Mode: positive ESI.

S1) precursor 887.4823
173.0927[36.1] C7H13N2O3+
189.0873[55.2] C7H13N2O4+
230.1148[57.1] C10H12N7+
231.1143[19.4]
286.1412[52.6] C13H16N7O+
299.1725[33.8]
300.1548[24.0] C13H22N3O5+
301.1527[42.7] C13H17N8O+
317.1823[20.0]
329.1845[26.6]
357.1776[54.7]
371.1966[34.0]
400.2219[19.3]
401.2004[27.6]
414.2352[21.7]
418.2290[57.2]
440.2131[26.1]
442.2650[30.2]
454.2212[28.7]
470.2603[49.3]
553.2999[40.0]
554.2988[28.0] C17H44N7O13+
571.3063[37.8]
681.3541[26.0]
699.3671[71.9] C30H51N8O11+
770.4029[60.5] C33H56N9O12+
771.4079[25.5]
887.4827[100.0] C38H67N10O14+ (precursor)
Which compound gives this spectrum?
Tentative composition C38H67N10O14+. tR 3.4 min.

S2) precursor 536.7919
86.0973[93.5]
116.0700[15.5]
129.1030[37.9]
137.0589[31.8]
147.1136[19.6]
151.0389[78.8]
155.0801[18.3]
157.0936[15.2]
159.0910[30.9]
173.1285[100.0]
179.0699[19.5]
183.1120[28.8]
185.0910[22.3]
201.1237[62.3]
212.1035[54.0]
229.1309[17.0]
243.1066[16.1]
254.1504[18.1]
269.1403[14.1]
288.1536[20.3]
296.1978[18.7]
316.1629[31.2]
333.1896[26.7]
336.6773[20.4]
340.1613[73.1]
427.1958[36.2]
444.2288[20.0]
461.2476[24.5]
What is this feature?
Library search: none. Formula: undetermined. Fragments with one fitting formula: 173.1285 C8H17N2O2+, 116.0700 C5H10NO2+. tR 3.5 min.

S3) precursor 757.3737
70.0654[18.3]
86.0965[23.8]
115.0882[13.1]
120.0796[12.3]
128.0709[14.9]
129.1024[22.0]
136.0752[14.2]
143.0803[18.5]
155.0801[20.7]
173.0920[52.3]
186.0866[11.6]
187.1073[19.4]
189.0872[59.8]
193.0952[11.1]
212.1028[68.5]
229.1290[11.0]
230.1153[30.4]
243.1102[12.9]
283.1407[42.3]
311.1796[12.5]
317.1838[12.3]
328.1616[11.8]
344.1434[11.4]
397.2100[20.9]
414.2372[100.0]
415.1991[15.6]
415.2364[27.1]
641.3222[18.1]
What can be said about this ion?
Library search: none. Formula: undetermined. Fragments with one fitting formula: 173.0920 C7H13N2O3+, 129.1024 C6H13N2O+, 128.0709 C6H10NO2+, 86.0965 C5H12N+, 70.0654 C4H8N+. Commonly read as 86.0965 (leucine or isoleucine immonium), 70.0654 (proline immonium), though other structures fit. tR 3.5 min.

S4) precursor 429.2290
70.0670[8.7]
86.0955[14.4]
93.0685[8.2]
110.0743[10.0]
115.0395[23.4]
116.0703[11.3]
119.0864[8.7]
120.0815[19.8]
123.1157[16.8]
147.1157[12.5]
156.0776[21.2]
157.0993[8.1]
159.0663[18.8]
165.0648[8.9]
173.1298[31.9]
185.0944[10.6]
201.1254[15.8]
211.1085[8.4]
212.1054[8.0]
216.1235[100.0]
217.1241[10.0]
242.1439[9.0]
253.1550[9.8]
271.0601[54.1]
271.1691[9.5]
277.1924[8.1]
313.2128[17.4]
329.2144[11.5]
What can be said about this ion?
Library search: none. Formula: undetermined. Fragments with one fitting formula: 116.0703 C5H10NO2+, 115.0395 C5H7O3+. tR 3.6 min.

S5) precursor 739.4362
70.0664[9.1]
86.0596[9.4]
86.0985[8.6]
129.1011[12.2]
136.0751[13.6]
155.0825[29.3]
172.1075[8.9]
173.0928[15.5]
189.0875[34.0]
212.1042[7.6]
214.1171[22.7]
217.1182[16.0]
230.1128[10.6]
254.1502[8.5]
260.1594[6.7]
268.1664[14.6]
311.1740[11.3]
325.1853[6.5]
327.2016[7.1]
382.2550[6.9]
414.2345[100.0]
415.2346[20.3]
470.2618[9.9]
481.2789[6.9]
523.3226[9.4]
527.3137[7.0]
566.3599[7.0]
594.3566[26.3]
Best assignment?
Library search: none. Formula: undetermined. Fragments with one fitting formula: 172.1075 C7H14N3O2+, 86.0596 C4H8NO+. tR 3.7 min.

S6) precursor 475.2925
70.0664[12.7]
86.0950[6.2]
116.0704[4.8] C5H10NO2+
120.0806[44.2] C8H10N+
121.0826[6.3]
169.1348[5.7]
214.1219[4.2] C14H16NO+
215.1394[4.0] C10H19N2O3+
217.0831[5.8]
217.1368[4.2]
219.1493[10.3] C13H19N2O+
229.1545[100.0] C11H21N2O3+
230.1575[11.8]
231.1675[4.7]
376.2183[4.7]
Which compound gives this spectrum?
C25H39N4O5+; most likely C25H38N4O5 as [M+H]+. No structure assigned. A better scan would help confirm this. tR 3.9 min.
Structure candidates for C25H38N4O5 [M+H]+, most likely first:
  CCC(C)C(NC(=O)C1CCCN1C(=O)C(Cc1ccccc1)NC(=O)C(N)C(C)C)C(=O)O (in silico): 6%
  CCC(C)C(NC(=O)C1CCCN1C(=O)C(NC(=O)C(N)Cc1ccccc1)C(C)C)C(=O)O (in silico): 6%
  other: 88%

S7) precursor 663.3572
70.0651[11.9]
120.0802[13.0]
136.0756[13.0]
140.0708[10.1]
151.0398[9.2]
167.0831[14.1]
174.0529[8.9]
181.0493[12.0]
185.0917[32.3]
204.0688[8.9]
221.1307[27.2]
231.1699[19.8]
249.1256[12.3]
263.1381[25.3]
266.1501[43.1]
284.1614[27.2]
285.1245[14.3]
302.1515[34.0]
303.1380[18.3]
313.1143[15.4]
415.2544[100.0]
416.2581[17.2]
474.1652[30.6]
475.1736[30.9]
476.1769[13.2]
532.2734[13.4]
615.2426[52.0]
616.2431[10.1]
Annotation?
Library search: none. Formula: undetermined. Fragments with one fitting formula: 140.0708 C7H10NO2+, 136.0756 C8H10NO+, 120.0802 C8H10N+, 70.0651 C4H8N+. tR 3.9 min.

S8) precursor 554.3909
70.0666[16.4]
86.0950[13.9]
110.0746[5.7]
116.0702[5.7] C5H10NO2+
126.0217[4.8]
136.0777[7.1]
169.1358[6.2]
183.1508[10.3]
189.0898[4.9]
197.1266[9.1]
199.1819[47.2]
200.1831[7.3]
227.1761[61.7] C12H23N2O2+
228.1785[8.3]
229.1549[100.0] C11H21N2O3+
230.1557[18.9]
231.1608[4.8]
328.2253[12.6]
Identity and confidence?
C28H52N5O6+; most likely C28H51N5O6 as [M+H]+. No structure assigned. Likely class: Polypeptides. A better scan would help confirm this. tR 4.0 min.

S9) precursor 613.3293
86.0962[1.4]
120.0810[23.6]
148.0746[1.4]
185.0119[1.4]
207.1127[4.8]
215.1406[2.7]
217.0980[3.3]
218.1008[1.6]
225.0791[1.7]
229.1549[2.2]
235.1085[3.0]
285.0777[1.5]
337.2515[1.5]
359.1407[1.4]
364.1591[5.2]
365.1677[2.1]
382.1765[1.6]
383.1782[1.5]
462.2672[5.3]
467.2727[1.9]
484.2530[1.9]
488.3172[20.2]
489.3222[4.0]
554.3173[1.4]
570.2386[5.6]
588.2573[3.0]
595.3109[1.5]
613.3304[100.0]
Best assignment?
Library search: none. Formula: undetermined. Fragments with one fitting formula: 120.0810 C8H10N+, 86.0962 C5H12N+. Commonly read as 120.0810 (phenylalanine immonium), though other structures fit. tR 4.2 min.

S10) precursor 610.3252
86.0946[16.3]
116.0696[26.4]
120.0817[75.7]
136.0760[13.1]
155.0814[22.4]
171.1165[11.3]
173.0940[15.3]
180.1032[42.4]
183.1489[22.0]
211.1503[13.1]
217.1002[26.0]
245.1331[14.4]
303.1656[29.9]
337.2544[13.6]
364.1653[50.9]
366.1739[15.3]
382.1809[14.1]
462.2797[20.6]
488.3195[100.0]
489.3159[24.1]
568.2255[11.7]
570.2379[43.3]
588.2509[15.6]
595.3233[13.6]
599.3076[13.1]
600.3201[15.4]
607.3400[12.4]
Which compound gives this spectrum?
Composition C32H44N5O7+; not identified further. A better scan would help confirm this. tR 4.2 min.

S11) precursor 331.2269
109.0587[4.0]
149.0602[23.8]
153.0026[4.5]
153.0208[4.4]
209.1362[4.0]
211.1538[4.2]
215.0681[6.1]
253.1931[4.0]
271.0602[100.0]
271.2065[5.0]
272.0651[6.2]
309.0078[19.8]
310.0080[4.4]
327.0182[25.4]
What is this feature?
Composition C21H31O3+; not identified further. A better scan would help confirm this. Some main peaks are unassigned, so the spectrum may be mixed. tR 4.5 min.

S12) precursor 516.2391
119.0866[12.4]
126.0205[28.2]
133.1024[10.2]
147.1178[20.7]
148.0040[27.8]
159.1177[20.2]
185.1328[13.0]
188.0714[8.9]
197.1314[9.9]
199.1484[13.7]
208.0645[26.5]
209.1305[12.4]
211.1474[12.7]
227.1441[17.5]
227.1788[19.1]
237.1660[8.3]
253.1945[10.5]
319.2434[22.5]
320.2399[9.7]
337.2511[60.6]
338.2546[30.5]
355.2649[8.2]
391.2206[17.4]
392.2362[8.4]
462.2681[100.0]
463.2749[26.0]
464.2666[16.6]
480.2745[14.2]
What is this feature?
Composition C26H39NNaO6S+; not identified further. Another ion of the same compound would help confirm this. tR 4.6 min.

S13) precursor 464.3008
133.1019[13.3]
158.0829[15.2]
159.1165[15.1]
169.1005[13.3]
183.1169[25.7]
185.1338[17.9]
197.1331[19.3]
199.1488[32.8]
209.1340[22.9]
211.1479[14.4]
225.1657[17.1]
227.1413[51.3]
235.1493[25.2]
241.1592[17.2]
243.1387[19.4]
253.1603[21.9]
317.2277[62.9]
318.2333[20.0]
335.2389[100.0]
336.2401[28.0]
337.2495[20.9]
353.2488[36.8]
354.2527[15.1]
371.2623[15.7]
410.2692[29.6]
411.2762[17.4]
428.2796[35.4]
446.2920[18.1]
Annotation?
C26H42NO6+; most likely C26H41NO6 as [M+H]+. No structure assigned. tR 4.6 min.

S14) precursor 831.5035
335.2403[6.6]
353.2469[24.3] C24H33O2+
354.2547[11.8] C24H34O2+•
355.2625[7.8] C24H35O2+
369.2403[9.7] C22H34NaO3+
371.2585[15.6] C24H35O3+
373.2723[14.5] C22H38NaO3+
387.2512[14.0] C22H36NaO4+
389.2688[9.0] C24H37O4+
405.2675[21.6]
427.2465[100.0]
428.2491[21.5]
429.2486[4.4]
431.2772[12.3] C24H40NaO5+
445.2565[4.4] C24H38NaO6+
498.2843[8.2]
What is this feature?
[2M+Na]+ of C24H36O5; probably 3a-7,12-diketo-cholanic-acid, CC(CCC(=O)O)C1CCC2C3C(=O)CC4CC(O)CCC4(C)C3CC(=O)C12C or a near isomer. Likely class: Steroids and steroid derivatives. Another ion of the same compound would help confirm this. tR 4.8 min.

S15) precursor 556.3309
126.0226[18.8] C2H8NO3S+
145.1024[13.7]
147.1180[9.2]
159.1178[14.7] C12H15+
161.1311[8.9]
171.1167[9.7] C13H15+
182.0809[8.7] C9H12NO3+
187.1471[10.1]
199.1507[14.6] C12H23S+
213.1675[14.8] C13H25S+
221.1555[10.6]
227.1807[15.0]
241.1953[10.6] C18H25+
250.1110[10.3] C10H20NO4S+
251.1805[11.9] C19H23+
253.1967[25.8]
255.2102[10.4] C19H27+
281.2299[13.0] C18H33S+
355.2622[30.4] C24H35O2+
356.2652[12.9]
357.2785[24.4] C24H37O2+
373.2791[9.7]
379.2985[30.4] C27H39O+
380.3042[14.2]
502.2968[36.3]
503.3017[10.1]
504.3159[100.0]
505.3191[19.9]
Identity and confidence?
Composition C29H50NO7S+; not identified further. Likely class: Steroids and steroid derivatives. tR 5.3 min.

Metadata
Species: Acinonyx jubatus
Mass spectrometer: maXis
Method: C18 UHPLC, maXis Q-TOF, positive mode
Extract: 50% methanol
Material: feces
Treatment: beef-only diet
Project: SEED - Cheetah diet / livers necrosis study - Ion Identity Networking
